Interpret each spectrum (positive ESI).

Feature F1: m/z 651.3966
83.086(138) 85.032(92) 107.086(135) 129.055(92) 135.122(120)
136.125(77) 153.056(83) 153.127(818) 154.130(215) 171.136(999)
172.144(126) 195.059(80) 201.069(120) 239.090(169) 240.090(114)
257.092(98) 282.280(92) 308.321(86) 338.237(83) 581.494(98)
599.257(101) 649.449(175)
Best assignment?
Ion formula probably C32H59O13+. RT = 317 s.
Chance of each structure for C32H58O13 [M+H]+: Rha-Rha-C10-C10, CCCCCCCC(CC(=O)O)OC(=O)CC(CCCCCCC)OC1OC(C)C(O)C(O)C1OC1OC(C)C(O)C(O)C1O 0.38; CCCCCCCC(CC(=O)O)OC(=O)CC(CCCCCCC)OC1OC(C)C(O)C(OC2OC(C)C(O)C(O)C2O)C1O 0.14; not listed 0.48
Annotated peaks: 239.090 = C12H15O5+; 201.069 = C16H9+; 171.136 = C10H19O2+; 153.127 = C10H17O+; 153.056 = C8H9O3+; 129.055 = C6H9O3+; 107.086 = C8H11+; 83.086 = C6H11+

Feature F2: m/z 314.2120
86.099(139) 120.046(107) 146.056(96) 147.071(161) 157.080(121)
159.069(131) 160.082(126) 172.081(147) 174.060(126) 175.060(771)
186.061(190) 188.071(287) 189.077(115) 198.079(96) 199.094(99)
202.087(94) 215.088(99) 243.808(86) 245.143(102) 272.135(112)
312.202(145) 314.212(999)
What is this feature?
Likely formula C20H27NO2 ([M+H]+, ion C20H28NO2+). Some main peaks are unassigned, so the spectrum may be mixed. RT = 334 s

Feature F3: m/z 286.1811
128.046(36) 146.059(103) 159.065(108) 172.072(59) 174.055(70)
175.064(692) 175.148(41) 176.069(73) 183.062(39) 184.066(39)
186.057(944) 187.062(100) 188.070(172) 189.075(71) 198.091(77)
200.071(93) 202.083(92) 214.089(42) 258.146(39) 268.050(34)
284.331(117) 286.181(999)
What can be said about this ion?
Likely formula C18H23NO2 ([M+H]+, ion C18H24NO2+). RT = 359 s.
Chance of each structure for C18H23NO2 [M+H]+: 1-hydroxy-2-(non-1-en-1-yl)quinolin-4-one, CCCCCCCC=Cc1cc(=O)c2ccccc2n1O 0.21; 1-hydroxy-2-[(E)-non-2-enyl]quinolin-4-one, CCCCCCC=CCc1cc(=O)c2ccccc2n1O 0.03; not listed 0.76
Annotated peaks: 286.181 = C18H24NO2+ precursor; 200.071 = C12H10NO2+ loss of C6H14; 198.091 = C13H12NO+ loss of C5H12O; 188.070 = C11H10NO2+ loss of C7H14; 186.057 = C11H8NO2+; 175.148 = C13H19+; 174.055 = C10H8NO2+; 146.059 = C9H8NO+

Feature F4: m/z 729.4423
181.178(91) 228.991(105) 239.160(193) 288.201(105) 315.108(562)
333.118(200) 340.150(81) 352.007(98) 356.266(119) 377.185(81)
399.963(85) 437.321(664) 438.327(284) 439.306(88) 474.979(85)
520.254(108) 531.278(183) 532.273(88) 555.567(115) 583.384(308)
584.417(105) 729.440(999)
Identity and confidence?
Likely formula C36H66O13 ([M+Na]+, ion C36H66NaO13+). A better scan would help confirm this. RT = 355 s.
Chance of each structure for C36H66O13 [M+Na]+: CCCCCCCCCC(CC(=O)O)OC(=O)CC(CCCCCCCCC)OC1OC(C)C(O)C(O)C1OC1OC(C)C(O)C(O)C1O 0.35; not listed 0.65
Annotated peaks: 729.440 = C36H66NaO13+ precursor; 239.160 = C12H24NaO3+

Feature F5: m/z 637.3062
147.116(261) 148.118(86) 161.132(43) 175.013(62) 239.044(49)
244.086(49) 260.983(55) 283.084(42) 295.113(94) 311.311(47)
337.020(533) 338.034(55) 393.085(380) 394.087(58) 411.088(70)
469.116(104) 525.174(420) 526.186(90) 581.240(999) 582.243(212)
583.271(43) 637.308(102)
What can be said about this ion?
Ion formula probably C33H51O8P2+. RT = 376 s.
Chance of each structure for C33H50O8P2 [M+H]+: CC(C)(C)c1ccc(OP2(=O)OCC3(CO2)COP(=O)(Oc2ccc(C(C)(C)C)cc2C(C)(C)C)OC3)c(C(C)(C)C)c1 0.47; not listed 0.53
Annotated peaks: 637.308 = C33H51O8P2+ precursor; 583.271 = C33H45O5P2+ loss of 3 H2O; 581.240 = C29H43O8P2+ loss of C4H8; 525.174 = C25H35O8P2+; 469.116 = C21H27O8P2+; 393.085 = C15H23O8P2+; 295.113 = C22H15O+; 161.132 = C12H17+; 147.116 = C11H15+

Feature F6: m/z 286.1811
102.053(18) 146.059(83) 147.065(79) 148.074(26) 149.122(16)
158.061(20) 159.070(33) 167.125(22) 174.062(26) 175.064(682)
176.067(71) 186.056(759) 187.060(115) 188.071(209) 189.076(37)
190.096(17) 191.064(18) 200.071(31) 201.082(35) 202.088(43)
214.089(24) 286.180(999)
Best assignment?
Reads as calcium adduct ion (CaC15H29NNa+). RT = 319 s

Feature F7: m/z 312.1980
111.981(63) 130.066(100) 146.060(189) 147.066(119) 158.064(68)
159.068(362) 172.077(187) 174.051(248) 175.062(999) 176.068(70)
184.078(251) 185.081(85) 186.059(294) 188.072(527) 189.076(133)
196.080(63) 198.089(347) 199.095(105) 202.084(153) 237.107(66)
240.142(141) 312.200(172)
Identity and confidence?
Ion formula probably C20H26NO2+. A better scan would help confirm this. RT = 314 s.
Annotated peaks: 202.084 = C12H12NO2+; 198.089 = C13H12NO+; 188.072 = C11H10NO2+; 184.078 = C12H10NO+; 172.077 = C11H10NO+; 146.060 = C9H8NO+; 130.066 = C9H8N+

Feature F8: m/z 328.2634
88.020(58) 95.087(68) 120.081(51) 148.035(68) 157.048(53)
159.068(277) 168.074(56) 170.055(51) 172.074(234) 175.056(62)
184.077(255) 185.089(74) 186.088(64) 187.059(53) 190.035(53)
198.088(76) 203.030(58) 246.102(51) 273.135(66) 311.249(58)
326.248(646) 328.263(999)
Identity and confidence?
Ion formula probably C22H34NO+. A better scan would help confirm this. RT = 343 s

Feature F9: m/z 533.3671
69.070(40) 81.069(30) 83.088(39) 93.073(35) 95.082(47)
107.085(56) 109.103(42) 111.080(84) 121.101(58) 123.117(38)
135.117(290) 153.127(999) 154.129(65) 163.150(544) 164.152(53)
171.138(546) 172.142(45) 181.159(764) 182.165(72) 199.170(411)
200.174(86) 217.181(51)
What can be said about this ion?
Tentatively CCCCCCCCCC(CC(=O)OC(CCCCCCC)CC(=O)O)OC1OC(C)C(O)C(O)C1O or a related isomer (C28H52O9, [M+H]+). RT = 349 s.
Chance of each structure for C28H52O9 [M+H]+: CCCCCCCCCC(CC(=O)OC(CCCCCCC)CC(=O)O)OC1OC(C)C(O)C(O)C1O 0.26; CCCCCCCCCC(CC(=O)O)OC(=O)CC(CCCCCCC)OC1OC(C)C(O)C(O)C1O 0.18; not listed 0.56
Annotated peaks: 217.181 = C12H25O3+; 199.170 = C12H23O2+; 181.159 = C12H21O+; 171.138 = C10H19O2+; 163.150 = C12H19+; 153.127 = C10H17O+; 135.117 = C10H15+; 121.101 = C9H13+; 111.080 = C7H11O+; 107.085 = C8H11+; 69.070 = C5H9+

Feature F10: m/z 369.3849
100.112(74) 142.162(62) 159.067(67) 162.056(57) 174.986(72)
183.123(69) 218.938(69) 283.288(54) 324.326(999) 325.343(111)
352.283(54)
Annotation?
Likely formula C23H48N2O ([M+H]+, ion C23H49N2O+). RT = 362 s.
Chance of each structure for C23H48N2O [M+H]+: Stearamidopropyl dimethylamine, CCCCCCCCCCCCCCCCCC(=O)NCCCN(C)C 0.49; N-[3-(dimethylamino)propyl]-16-methylheptadecanamide, CC(C)CCCCCCCCCCCCCCC(=O)NCCCN(C)C 0.07; not listed 0.44
Annotated peaks: 325.343 = C22H45O+ loss of CH4N2; 324.326 = C21H42NO+ loss of C2H7N; 100.112 = C6H14N+

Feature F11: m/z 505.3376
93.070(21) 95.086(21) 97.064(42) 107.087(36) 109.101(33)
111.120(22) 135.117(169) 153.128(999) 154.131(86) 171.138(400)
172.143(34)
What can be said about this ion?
Likely Rha-C10-C10, CCCCCCCC(CC(=O)O)OC(=O)CC(CCCCCCC)OC1OC(C)C(O)C(O)C1O or a close isomer (C26H48O9, [M+H]+). Class: Fatty Acyls. RT = 318 s.
Chance of each structure for C26H48O9 [M+H]+: Rha-C10-C10, CCCCCCCC(CC(=O)O)OC(=O)CC(CCCCCCC)OC1OC(C)C(O)C(O)C1O 0.79; not listed 0.21
Annotated peaks: 171.138 = C10H19O2+; 153.128 = C10H17O+; 135.117 = C10H15+; 97.064 = C6H9O+

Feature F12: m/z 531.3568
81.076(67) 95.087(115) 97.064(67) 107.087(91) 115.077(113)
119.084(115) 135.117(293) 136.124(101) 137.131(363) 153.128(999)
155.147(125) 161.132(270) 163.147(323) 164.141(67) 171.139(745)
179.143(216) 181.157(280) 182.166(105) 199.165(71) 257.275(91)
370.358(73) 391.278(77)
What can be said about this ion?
Likely formula C28H50O9 ([M+H]+, ion C28H51O9+). A better scan would help confirm this. RT = 337 s.
Chance of each structure for C28H50O9 [M+H]+: CCCCC=CCCCC(CC(=O)OC(CCCCCCC)CC(=O)O)OC1OC(C)C(O)C(O)C1O 0.33; CCCCCCCC=CC(CC(=O)O)OC(=O)CC(CCCCCCC)OC1OC(C)C(O)C(O)C1O (in silico) 0.03; not listed 0.64
Annotated peaks: 181.157 = C12H21O+; 179.143 = C12H19O+; 171.139 = C10H19O2+; 163.147 = C12H19+; 161.132 = C12H17+; 153.128 = C10H17O+; 137.131 = C10H17+; 135.117 = C10H15+; 119.084 = C9H11+; 107.087 = C8H11+; 97.064 = C6H9O+; 95.087 = C7H11+

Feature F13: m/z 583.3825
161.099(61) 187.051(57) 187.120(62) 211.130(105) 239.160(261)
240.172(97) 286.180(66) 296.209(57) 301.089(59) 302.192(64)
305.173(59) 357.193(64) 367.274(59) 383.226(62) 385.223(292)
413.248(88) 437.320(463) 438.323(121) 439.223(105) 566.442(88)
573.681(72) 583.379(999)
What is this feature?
Likely formula C30H56O9 ([M+Na]+, ion C30H56NaO9+). Class: Fatty Acyls. A better scan would help confirm this. RT = 382 s.
Chance of each structure for C30H56O9 [M+Na]+: CCCCCCCCCC(CC(=O)O)OC(=O)CC(CCCCCCCCC)OC1OC(C)C(O)C(O)C1O 0.45; not listed 0.55
Annotated peaks: 583.379 = C30H56NaO9+ precursor; 437.320 = C24H46NaO5+; 413.248 = C20H38NaO7+; 383.226 = C17H35O9+; 357.193 = C18H29O7+; 239.160 = C12H24NaO3+; 211.130 = C10H20NaO3+

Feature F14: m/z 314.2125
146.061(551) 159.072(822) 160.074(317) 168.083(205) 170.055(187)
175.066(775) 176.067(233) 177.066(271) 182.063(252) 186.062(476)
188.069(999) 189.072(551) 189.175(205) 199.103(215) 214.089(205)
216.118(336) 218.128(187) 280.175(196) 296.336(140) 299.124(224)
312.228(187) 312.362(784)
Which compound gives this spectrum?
Ion formula probably C20H28NO2+. RT = 383 s

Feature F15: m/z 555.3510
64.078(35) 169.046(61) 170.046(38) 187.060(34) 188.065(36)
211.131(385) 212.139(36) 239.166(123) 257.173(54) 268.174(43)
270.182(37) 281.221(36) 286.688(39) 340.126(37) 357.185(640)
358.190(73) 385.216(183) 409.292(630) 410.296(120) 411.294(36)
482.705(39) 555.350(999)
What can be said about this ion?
Tentatively CCCCCCCCCC(CC(=O)O)OC(=O)CC(CCCCCCC)OC1OC(C)C(O)C(O)C1O or a related isomer (C28H52O9, [M+Na]+). RT = 351 s.
Chance of each structure for C28H52O9 [M+Na]+: CCCCCCCCCC(CC(=O)O)OC(=O)CC(CCCCCCC)OC1OC(C)C(O)C(O)C1O 0.40; CCCCCCCCCC(CC(=O)OC(CCCCCCC)CC(=O)O)OC1OC(C)C(O)C(O)C1O 0.15; not listed 0.45
Annotated peaks: 555.350 = C28H52NaO9+ precursor; 409.292 = C22H42NaO5+; 385.216 = C18H34NaO7+; 357.185 = C16H30NaO7+; 239.166 = C14H23O3+; 187.060 = C8H11O5+; 169.046 = C6H10NaO4+

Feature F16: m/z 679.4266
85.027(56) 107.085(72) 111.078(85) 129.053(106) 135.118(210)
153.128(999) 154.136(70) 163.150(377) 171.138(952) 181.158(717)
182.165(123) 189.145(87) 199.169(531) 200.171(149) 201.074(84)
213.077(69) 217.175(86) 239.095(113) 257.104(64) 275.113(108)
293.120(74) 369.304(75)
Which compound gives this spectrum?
Tentatively CCCCCCCCCC(CC(=O)OC(CCCCCCC)CC(=O)O)OC1OC(C)C(O)C(O)C1OC1OC(C)C(O)C(O)C1O or a related isomer (C34H62O13, [M+H]+). RT = 324 s.
Chance of each structure for C34H62O13 [M+H]+: CCCCCCCCCC(CC(=O)OC(CCCCCCC)CC(=O)O)OC1OC(C)C(O)C(O)C1OC1OC(C)C(O)C(O)C1O 0.18; CCCCCCCCCC(CC(=O)O)OC(=O)CC(CCCCCCC)OC1OC(C)C(O)C(O)C1OC1OC(C)C(O)C(O)C1O 0.14; not listed 0.68
Annotated peaks: 369.304 = C22H41O4+; 275.113 = C12H19O7+; 257.104 = C12H17O6+; 213.077 = C10H13O5+; 201.074 = C9H13O5+; 199.169 = C12H23O2+; 181.158 = C12H21O+; 171.138 = C10H19O2+; 163.150 = C12H19+; 153.128 = C10H17O+; 135.118 = C10H15+; 107.085 = C8H11+; 85.027 = C4H5O2+

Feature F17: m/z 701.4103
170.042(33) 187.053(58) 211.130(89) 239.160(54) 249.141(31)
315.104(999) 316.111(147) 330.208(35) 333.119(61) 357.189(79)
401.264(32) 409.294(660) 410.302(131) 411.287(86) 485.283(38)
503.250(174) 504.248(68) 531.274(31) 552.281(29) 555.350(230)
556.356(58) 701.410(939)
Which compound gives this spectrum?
Tentatively CCCCCCCCCC(CC(=O)O)OC(=O)CC(CCCCCCC)OC1OC(C)C(O)C(O)C1OC1OC(C)C(O)C(O)C1O or a related isomer (C34H62O13, [M+Na]+). RT = 324 s.
Chance of each structure for C34H62O13 [M+Na]+: CCCCCCCCCC(CC(=O)O)OC(=O)CC(CCCCCCC)OC1OC(C)C(O)C(O)C1OC1OC(C)C(O)C(O)C1O 0.38; not listed 0.62
Annotated peaks: 701.410 = C34H62NaO13+ precursor; 555.350 = C28H52NaO9+; 239.160 = C12H24NaO3+; 211.130 = C10H20NaO3+

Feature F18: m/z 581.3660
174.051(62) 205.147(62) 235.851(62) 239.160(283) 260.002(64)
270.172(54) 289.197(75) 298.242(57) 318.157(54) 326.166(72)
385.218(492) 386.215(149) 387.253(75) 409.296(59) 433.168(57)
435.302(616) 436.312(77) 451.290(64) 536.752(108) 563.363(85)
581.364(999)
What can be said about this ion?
Ion formula C30H54NaO9+; adduct and structure open. A better scan would help confirm this. RT = 367 s

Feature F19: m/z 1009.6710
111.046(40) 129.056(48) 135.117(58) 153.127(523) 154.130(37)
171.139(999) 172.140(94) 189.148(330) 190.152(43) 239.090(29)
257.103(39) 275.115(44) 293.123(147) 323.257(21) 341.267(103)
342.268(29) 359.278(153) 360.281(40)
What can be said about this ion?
Tentatively Rha-C10-C10, CCCCCCCC(CC(=O)O)OC(=O)CC(CCCCCCC)OC1OC(C)C(O)C(O)C1O or a related isomer (C26H48O9, [2M+H]+). This ion alone may not settle the call. RT = 318 s.
Annotated peaks: 359.278 = C20H39O5+; 341.267 = C20H37O4+; 293.123 = C12H21O8+; 275.115 = C12H19O7+; 189.148 = C10H21O3+; 171.139 = C10H19O2+; 153.127 = C10H17O+; 135.117 = C10H15+; 129.056 = C6H9O3+

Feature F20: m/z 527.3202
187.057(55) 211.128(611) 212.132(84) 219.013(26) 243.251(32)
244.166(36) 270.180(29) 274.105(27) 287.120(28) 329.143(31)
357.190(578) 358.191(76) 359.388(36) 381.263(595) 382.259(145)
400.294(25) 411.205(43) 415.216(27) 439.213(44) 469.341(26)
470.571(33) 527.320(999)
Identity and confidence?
Likely Rha-C10-C10, CCCCCCCC(CC(=O)O)OC(=O)CC(CCCCCCC)OC1OC(C)C(O)C(O)C1O or a close isomer (C26H48O9, [M+Na]+). Class: Fatty Acyls. RT = 319 s.
Chance of each structure for C26H48O9 [M+Na]+: Rha-C10-C10, CCCCCCCC(CC(=O)O)OC(=O)CC(CCCCCCC)OC1OC(C)C(O)C(O)C1O 0.78; not listed 0.22
Annotated peaks: 527.320 = C26H48NaO9+ precursor; 211.128 = C10H20NaO3+; 187.057 = C6H12NaO5+

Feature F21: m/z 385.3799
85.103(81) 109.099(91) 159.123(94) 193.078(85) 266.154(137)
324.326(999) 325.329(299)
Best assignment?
Ion formula probably C23H49N2O2+. A better scan would help confirm this. RT = 374 s.
Chance of each structure for C23H48N2O2 [M+H]+: N,N-dimethyl-3-(octadecanoylamino)propan-1-amine oxide, CCCCCCCCCCCCCCCCCC(=O)NCCC[N+](C)(C)[O-] 0.31; not listed 0.69
Annotated peaks: 324.326 = C21H42NO+ loss of C2H7NO; 85.103 = C6H13+

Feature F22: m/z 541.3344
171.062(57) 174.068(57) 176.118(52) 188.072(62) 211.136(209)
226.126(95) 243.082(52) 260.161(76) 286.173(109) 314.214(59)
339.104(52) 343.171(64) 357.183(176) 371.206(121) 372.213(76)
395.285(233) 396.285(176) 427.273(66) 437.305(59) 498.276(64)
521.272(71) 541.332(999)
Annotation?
Ion formula C27H50NaO9+; adduct and structure open. A better scan would help confirm this. RT = 330 s

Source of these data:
Organism or sample type: Pseudomonas aeruginosa
Acquired on: microTOF LC
Strain: PA14
Genotype: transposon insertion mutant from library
Extract: ethyl acetate/methanol
Dataset: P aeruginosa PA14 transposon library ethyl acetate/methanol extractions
